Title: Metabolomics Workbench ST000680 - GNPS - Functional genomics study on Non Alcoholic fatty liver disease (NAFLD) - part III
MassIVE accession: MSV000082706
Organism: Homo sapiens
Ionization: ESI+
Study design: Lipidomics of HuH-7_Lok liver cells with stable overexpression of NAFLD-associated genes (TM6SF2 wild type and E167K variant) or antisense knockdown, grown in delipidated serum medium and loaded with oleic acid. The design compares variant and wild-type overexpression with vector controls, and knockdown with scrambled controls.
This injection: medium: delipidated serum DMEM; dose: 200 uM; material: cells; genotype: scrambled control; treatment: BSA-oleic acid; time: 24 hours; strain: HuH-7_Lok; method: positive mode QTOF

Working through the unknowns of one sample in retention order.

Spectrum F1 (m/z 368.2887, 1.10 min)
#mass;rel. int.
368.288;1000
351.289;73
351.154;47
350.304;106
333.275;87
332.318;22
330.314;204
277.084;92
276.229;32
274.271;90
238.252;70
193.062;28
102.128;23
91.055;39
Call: By mass alone: 102.128 C6H16N+, 91.055 C7H7+. Often a marker: 91.055 (benzyl or tropylium); isomers are possible.

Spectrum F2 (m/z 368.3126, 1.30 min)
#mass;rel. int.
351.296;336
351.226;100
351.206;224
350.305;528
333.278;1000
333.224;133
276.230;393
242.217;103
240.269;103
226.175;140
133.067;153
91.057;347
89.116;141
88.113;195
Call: Tentative composition C22H42NO3+. A better scan would help confirm this.

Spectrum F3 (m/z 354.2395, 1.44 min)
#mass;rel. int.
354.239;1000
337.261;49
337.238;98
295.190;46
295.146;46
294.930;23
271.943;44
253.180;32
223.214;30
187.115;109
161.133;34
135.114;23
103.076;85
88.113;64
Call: By mass alone: 161.133 C12H17+, 103.076 C5H11O2+.

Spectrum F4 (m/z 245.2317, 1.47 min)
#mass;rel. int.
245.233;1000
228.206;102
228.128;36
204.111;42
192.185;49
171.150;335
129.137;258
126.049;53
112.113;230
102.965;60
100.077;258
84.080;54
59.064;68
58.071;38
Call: Tentative composition C12H29N4O+. A better scan would help confirm this.

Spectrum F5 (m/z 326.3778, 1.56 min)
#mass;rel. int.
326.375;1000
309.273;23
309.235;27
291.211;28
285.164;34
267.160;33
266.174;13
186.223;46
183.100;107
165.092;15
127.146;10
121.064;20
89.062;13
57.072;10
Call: Unknown.

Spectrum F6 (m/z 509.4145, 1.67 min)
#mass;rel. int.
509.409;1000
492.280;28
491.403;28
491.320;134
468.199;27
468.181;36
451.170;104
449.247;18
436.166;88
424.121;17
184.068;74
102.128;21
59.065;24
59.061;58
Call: By mass alone: 102.128 C6H16N+, 59.061 C2H7N2+.

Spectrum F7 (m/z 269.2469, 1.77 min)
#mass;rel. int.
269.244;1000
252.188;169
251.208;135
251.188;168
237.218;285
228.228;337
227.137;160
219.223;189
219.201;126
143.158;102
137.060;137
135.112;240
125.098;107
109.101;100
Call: By mass alone: 109.101 C8H13+.

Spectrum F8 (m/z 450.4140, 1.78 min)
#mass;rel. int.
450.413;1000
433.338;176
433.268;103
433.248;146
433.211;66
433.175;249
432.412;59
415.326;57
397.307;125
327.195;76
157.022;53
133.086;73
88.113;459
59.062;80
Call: By mass alone: 133.086 C6H13O3+, 88.113 C5H14N+. Often a marker: 133.086 (polyethylene glycol unit); isomers are possible.

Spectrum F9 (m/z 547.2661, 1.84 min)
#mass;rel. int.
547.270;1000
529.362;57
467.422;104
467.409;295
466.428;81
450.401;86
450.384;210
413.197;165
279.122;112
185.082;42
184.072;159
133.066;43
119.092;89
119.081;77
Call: By mass alone: 119.081 C4H11N2O2+.

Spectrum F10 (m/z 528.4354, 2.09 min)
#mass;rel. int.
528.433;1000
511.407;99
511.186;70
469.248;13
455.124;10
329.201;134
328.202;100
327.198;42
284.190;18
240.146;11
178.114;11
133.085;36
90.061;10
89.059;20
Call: Tentative composition C27H60NO8+. The selected precursor is its M+2 isotope peak.

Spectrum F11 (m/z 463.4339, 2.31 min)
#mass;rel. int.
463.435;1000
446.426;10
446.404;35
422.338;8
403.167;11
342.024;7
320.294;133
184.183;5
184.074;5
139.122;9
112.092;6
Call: Ranked ion formulas (unconfirmed): C28H55N4O+ 0.67. Top candidate: [M+H]+ of C28H54N4O. If C28H55N4O+: assigned ions: 320.294 C21H38NO+, 139.122 C8H15N2+.

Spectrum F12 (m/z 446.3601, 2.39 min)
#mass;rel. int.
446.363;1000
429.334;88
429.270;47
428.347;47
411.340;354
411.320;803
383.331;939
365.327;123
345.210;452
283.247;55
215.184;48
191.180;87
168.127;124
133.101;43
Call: Tentative composition C28H48NO3+. A better scan would help confirm this.

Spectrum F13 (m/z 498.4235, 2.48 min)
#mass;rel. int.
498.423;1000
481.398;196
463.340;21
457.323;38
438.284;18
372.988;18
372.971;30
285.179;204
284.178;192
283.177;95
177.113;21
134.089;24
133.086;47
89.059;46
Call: Mass differences fit NH3 to 481.398. By mass alone: 133.086 C6H13O3+, 89.059 C4H9O2+. Often a marker: 133.086 (polyethylene glycol unit), 89.059 (polyethylene glycol unit); isomers are possible.

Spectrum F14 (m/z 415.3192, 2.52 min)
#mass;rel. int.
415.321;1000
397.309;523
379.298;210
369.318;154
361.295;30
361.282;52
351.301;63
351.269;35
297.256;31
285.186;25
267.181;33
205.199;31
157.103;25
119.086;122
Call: C27H43O3+; most likely C27H42O3 as [M+H]+. No structure assigned. Likely class: Steroids and steroid derivatives.
Fragment ions: 415.321 C27H43O3+ precursor | 397.309 C27H41O2+ loss of H2O | 379.298 C27H39O+ loss of 2 H2O | 351.269 C25H35O+ loss of C2H8O2 | 297.256 C22H33+ | 285.186 C19H25O2+ | 119.086 C9H11+

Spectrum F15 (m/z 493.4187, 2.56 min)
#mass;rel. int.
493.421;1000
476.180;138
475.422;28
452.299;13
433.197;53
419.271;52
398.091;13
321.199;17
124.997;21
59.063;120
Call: Tentative composition C26H57N2O6+. Another ion of the same compound would help confirm this.

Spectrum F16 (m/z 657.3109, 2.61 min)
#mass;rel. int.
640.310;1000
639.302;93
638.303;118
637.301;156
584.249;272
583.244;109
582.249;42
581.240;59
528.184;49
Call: Ranked ion formulas (unconfirmed): C33H45N4O10+ 0.22.

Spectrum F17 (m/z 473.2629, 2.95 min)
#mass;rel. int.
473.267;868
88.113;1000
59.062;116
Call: Ranked ion formulas (unconfirmed): C26H37N2O6+ 0.11. By mass alone: 88.113 C5H14N+.

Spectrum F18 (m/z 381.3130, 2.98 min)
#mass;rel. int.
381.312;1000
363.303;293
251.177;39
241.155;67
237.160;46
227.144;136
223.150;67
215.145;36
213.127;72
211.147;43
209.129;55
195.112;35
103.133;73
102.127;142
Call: Mass differences fit H2O to 363.303. By mass alone: 102.127 C6H16N+.

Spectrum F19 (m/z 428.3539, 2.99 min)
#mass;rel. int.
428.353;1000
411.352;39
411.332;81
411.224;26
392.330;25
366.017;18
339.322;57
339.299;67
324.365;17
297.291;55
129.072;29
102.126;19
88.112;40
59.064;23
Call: By mass alone: 88.112 C5H14N+.

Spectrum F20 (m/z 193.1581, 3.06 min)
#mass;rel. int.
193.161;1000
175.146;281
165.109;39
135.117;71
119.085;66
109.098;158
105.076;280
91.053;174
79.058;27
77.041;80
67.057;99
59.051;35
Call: By mass alone: 135.117 C10H15+, 119.085 C9H11+, 91.053 C7H7+. Often a marker: 91.053 (benzyl or tropylium); isomers are possible.

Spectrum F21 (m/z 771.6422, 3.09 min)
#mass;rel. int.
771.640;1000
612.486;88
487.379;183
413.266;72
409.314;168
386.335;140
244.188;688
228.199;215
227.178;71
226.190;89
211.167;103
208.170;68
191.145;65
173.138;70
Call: Unassigned.

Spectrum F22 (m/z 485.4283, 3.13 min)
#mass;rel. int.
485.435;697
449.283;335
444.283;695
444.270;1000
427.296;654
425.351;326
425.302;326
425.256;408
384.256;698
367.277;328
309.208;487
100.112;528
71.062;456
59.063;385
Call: By mass alone: 100.112 C6H14N+.

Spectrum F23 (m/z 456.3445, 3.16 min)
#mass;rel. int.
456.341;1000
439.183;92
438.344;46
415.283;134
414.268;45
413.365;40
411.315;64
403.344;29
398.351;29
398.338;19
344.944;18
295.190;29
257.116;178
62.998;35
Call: Unknown.

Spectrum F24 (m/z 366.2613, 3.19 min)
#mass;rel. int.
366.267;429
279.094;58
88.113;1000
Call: Ranked ion formulas (unconfirmed): C21H36NO4+ 0.35. By mass alone: 88.113 C5H14N+.

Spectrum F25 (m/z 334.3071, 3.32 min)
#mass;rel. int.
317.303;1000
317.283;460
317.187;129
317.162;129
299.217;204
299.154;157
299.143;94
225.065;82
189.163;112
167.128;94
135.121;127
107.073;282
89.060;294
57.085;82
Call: By mass alone: 89.060 C4H9O2+. Often a marker: 89.060 (polyethylene glycol unit); isomers are possible.

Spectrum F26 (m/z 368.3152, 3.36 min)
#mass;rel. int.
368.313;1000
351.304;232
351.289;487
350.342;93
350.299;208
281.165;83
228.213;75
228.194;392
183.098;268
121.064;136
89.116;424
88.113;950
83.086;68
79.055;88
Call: Tentative composition C22H42NO3+.

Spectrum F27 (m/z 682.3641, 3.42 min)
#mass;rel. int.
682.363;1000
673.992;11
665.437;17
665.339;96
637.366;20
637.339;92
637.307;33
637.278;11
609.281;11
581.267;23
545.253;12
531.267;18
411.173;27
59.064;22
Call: Ranked ion formulas (unconfirmed): C44H48N3O4+ 0.20; C41H49FN3O5+ 0.15; C39H51F3N3O2S+ 0.10. Mass differences fit NH3 to 665.339, C2H7N to 637.307.

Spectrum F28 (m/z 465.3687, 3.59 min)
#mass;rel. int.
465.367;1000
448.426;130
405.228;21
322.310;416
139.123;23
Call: Ion formula C30H50NaO2+; adduct and structure open. Another ion of the same compound would help confirm this.

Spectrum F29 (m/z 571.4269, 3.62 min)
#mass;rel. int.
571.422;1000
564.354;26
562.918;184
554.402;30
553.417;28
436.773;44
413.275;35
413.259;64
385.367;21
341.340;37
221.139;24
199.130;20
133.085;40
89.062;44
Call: Mass differences fit NH3 to 554.402, H2O to 553.417.
